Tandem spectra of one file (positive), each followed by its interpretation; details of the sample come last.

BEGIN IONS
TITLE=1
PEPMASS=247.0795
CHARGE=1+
247.0795 100 precursor
98.9843 31
173.0211 14
215.0545 4
229.1179 2
115.0394 2 C5H7O3+
110.0600 2
211.1086 2
169.0979 2
156.0659 2
170.0817 2
97.0286 2 C5H5O2+
127.0392 2 C6H7O3+
126.0551 2
END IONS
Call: Best ion formula, uncertain: C8H16NaO7+. (p = 0.64). Elutes at 0.7 min.

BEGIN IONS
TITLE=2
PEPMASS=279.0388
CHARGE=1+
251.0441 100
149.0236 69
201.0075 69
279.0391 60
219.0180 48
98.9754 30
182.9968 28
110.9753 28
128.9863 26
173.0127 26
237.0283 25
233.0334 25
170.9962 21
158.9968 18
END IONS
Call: Reads as calcium adduct ion (CaC8H15O8+). (p = 0.87). Elutes at 0.8 min.

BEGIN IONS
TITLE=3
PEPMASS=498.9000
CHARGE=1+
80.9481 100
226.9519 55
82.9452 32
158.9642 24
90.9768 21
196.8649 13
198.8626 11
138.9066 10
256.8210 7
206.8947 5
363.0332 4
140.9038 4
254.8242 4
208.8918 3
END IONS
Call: Reads as inorganic or metal-containing ion. (p = 0.80). Elutes at 0.6 min.

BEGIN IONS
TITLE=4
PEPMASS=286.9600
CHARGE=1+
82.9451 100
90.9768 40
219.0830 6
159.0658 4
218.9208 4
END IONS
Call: Reads as inorganic or metal-containing ion. (p = 0.80). Elutes at 0.6 min.

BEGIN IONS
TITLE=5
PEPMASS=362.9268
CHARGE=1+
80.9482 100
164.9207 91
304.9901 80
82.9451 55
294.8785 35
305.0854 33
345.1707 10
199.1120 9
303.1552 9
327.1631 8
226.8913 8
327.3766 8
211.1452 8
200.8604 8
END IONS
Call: Reads as inorganic or metal-containing ion. (p = 0.80). Elutes at 0.6 min.

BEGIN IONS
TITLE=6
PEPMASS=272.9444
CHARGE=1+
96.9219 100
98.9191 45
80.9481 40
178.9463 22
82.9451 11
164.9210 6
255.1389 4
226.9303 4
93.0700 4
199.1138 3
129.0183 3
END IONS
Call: Reads as inorganic or metal-containing ion. (p = 0.80). Elutes at 0.6 min.

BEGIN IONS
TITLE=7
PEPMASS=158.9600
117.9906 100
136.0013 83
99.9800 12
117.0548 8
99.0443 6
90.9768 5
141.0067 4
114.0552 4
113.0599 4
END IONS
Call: Reads as inorganic or metal-containing ion. This scan alone may not settle the call. (p = 0.78). Elutes at 0.6 min.

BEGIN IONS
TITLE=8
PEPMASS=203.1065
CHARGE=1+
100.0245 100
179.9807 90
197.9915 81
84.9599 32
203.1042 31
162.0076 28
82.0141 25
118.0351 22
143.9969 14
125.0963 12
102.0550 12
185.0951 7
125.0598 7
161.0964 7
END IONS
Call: Ion formula C13H15O2+; adduct and structure open. May be an in-source fragment. Much of the strong signal is not assigned to this ion. Elutes at 0.7 min.

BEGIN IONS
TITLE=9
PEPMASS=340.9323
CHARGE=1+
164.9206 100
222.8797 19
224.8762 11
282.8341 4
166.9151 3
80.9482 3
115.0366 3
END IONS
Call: Reads as inorganic or metal-containing ion. (p = 0.80). Elutes at 0.6 min.

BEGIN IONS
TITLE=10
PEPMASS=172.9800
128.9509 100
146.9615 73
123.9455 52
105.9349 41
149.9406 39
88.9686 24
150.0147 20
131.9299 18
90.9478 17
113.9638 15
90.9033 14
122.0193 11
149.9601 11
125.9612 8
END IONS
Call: Reads as inorganic or metal-containing ion. (p = 0.80). Elutes at 0.8 min.

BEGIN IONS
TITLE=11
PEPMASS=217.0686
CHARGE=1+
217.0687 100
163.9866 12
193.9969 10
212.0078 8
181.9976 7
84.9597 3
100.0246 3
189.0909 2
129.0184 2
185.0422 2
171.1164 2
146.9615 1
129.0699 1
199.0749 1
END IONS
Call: Best ion formula, uncertain: C7H14NaO6+. This scan alone may not settle the call. Elutes at 0.7 min.

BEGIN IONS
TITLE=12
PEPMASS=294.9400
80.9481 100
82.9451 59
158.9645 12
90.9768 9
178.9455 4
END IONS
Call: Reads as inorganic or metal-containing ion. (p = 0.80). Elutes at 0.6 min.

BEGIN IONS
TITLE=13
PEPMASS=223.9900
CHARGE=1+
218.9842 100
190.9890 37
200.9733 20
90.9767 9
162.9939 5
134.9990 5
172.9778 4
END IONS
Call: Reads as metal adduct ion. (p = 0.58). Elutes at 0.6 min.

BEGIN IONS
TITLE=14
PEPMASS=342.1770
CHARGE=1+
85.0286 100 C4H5O2+
127.0392 85 C6H7O3+
145.0495 57 C6H9O4+
319.0011 46
300.9896 44
97.0286 41 C5H5O2+
75.0443 38 C3H7O2+
87.0442 23 C4H7O2+
286.9748 22
225.0410 21
99.0441 20 C5H7O2+
129.0549 19 C6H9O3+
239.0547 18
111.0440 18 C6H7O2+
END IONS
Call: Best ion formula, uncertain: C13H28NO9+. This ion alone may not settle the call. (p = 0.64). Elutes at 0.7 min.

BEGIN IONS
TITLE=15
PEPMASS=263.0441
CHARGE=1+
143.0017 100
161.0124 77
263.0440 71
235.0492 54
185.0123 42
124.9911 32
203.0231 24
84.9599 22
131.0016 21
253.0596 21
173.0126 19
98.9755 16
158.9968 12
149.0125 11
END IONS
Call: Reads as metal adduct ion. (p = 0.86). Elutes at 0.9 min.

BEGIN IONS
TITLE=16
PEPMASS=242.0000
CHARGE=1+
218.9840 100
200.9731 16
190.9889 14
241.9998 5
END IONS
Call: Reads as inorganic or metal-containing ion. (p = 0.80). Elutes at 0.6 min.

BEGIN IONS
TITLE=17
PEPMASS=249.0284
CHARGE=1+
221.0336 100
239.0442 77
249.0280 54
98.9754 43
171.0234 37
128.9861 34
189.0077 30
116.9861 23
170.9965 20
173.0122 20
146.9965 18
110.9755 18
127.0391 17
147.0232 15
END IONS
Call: Reads as calcium adduct ion (CaC7H13O7+). (p = 0.84). Elutes at 0.9 min.

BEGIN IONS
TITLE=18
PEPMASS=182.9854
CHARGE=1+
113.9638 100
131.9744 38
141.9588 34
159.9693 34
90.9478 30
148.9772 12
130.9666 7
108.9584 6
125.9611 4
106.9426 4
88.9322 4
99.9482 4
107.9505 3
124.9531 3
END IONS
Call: Reads as inorganic or metal-containing ion. (p = 0.80). Elutes at 0.5 min.

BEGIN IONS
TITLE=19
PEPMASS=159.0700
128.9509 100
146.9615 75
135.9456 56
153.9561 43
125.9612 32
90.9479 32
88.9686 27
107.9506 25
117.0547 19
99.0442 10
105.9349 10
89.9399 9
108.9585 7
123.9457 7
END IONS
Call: Reads as inorganic or metal-containing ion. This scan alone may not settle the call. (p = 0.78). Elutes at 0.5 min.

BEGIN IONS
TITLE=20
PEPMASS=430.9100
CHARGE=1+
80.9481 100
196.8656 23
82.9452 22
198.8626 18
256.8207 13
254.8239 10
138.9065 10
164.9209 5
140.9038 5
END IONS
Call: Reads as inorganic or metal-containing ion. (p = 0.80). Elutes at 0.6 min.

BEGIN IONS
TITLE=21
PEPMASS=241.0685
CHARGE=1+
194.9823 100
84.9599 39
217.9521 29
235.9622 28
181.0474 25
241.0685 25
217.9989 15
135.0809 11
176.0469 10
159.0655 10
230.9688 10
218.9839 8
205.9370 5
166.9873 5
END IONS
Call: Ion formula C9H14NaO6+; adduct and structure open. This scan alone may not settle the call. Much of the strong signal is not assigned to this ion. Elutes at 0.5 min.

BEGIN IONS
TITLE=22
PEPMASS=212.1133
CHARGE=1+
85.0286 100 C4H5O2+
145.0498 61 C6H9O4+ loss of CH9NO2
127.0391 58 C6H7O3+ loss of CH11NO3
180.0869 10 C6H14NO5+ loss of CH4O
97.0286 10 C5H5O2+
163.0605 8 C6H11O5+ loss of CH7NO
99.0441 6 C5H7O2+
END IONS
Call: Tentatively Methyl beta-galactoside, COC1OC(CO)C(O)C(O)C1O or a related isomer (C7H14O6, [M+NH4]+). Likely class: Organooxygen compounds. (p = 0.51). Elutes at 0.9 min.
Structure candidates for C7H14O6 [M+NH4]+, most likely first: Methyl beta-galactoside, COC1OC(CO)C(O)C(O)C1O (51%); 1-(5-hydroxy-4-methoxy-1,3-dioxan-2-yl)ethane-1,2-diol, COC1OC(C(O)CO)OCC1O (11%); other (38%)

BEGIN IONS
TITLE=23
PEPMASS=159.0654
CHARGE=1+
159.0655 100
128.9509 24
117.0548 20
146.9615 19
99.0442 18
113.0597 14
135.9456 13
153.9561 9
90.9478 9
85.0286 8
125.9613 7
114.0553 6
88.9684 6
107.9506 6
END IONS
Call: Likely formula C7H10O4 ([M+H]+, ion C7H11O4+). Elutes at 0.8 min.

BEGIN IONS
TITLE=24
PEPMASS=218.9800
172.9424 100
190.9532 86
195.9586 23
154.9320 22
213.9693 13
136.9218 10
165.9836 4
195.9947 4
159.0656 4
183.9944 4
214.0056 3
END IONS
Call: Reads as inorganic or metal-containing ion. (p = 0.80). Elutes at 0.7 min.

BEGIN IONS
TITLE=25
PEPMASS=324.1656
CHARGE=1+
324.1656 100 precursor
112.0507 77
292.1392 73 C12H22NO7+ loss of CH4O
130.0864 55 C6H12NO2+
306.1545 43 C13H24NO7+ loss of H2O
87.0443 19 C4H7O2+
160.0971 18 C7H14NO3+
274.1282 17 C12H20NO6+ loss of CH6O2
121.0286 16 C7H5O2+
98.0602 14 C5H8NO+
181.0499 12
88.0760 11 C4H10NO+
144.1021 10 C7H14NO2+
288.1075 9
END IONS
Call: Likely formula C13H25NO8 ([M+H]+, ion C13H26NO8+). This scan alone may not settle the call. (p = 0.88). Elutes at 0.9 min.

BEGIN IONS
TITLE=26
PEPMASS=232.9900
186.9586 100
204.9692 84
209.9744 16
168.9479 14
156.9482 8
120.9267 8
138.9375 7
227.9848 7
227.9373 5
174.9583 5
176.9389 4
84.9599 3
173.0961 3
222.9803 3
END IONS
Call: Reads as inorganic or metal-containing ion. (p = 0.80). Elutes at 0.7 min.

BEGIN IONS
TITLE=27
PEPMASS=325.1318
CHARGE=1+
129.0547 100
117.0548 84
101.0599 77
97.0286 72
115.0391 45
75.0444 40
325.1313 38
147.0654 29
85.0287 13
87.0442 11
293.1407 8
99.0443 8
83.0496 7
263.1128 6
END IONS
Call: Tentative formulas, best first: C13H25O7S+ (score 0.39, explains 87%). Small ions: 147.0654 C6H11O4+, 129.0547 C6H9O3+, 117.0548 C5H9O3+, 115.0391 C5H7O3+, 101.0599 C5H9O2+, 99.0443 C5H7O2+, 97.0286 C5H5O2+, 87.0442 C4H7O2+, 85.0287 C4H5O2+, 83.0496 C5H7O+, 75.0444 C3H7O2+. Elutes at 0.9 min.

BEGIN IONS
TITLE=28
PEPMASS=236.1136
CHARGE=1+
159.0655 100 C7H11O4+ loss of C2H7NO2
138.0552 83 C7H8NO2+ loss of C2H10O4
126.0551 78 C6H8NO2+
144.0658 38 C6H10NO3+ loss of C3H8O3
84.0446 30 C4H6NO+
204.0873 27 C8H14NO5+ loss of CH4O
186.0764 22 C8H12NO4+ loss of CH6O2
168.0658 19 C8H10NO3+ loss of CH8O3
98.0602 11 C5H8NO+
100.1122 10 C6H14N+
96.0445 10 C5H6NO+
97.0287 9 C5H5O2+
144.1021 7 C7H14NO2+ loss of C2H4O4
87.0442 6 C4H7O2+
END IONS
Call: Likely Methyl 2-acetamido-2-deoxy-glucopyranoside, COC1OC(CO)C(O)C(O)C1NC(C)=O or a close isomer (C9H17NO6, [M+H]+). Likely class: Organooxygen compounds. (p = 0.74). Elutes at 0.7 min.

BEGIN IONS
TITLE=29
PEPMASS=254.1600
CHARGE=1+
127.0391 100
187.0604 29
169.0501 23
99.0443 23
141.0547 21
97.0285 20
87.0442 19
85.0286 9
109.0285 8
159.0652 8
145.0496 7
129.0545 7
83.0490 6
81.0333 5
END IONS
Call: No annotation. Elutes at 0.9 min.

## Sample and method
Source given for the study: environmental samples
MS platform: Q Exactive
Preparation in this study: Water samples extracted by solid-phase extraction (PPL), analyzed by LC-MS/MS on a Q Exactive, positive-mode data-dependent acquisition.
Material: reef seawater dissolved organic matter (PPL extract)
Setting: coral reef, Moorea
Extract: solid-phase extraction (PPL)
Dataset: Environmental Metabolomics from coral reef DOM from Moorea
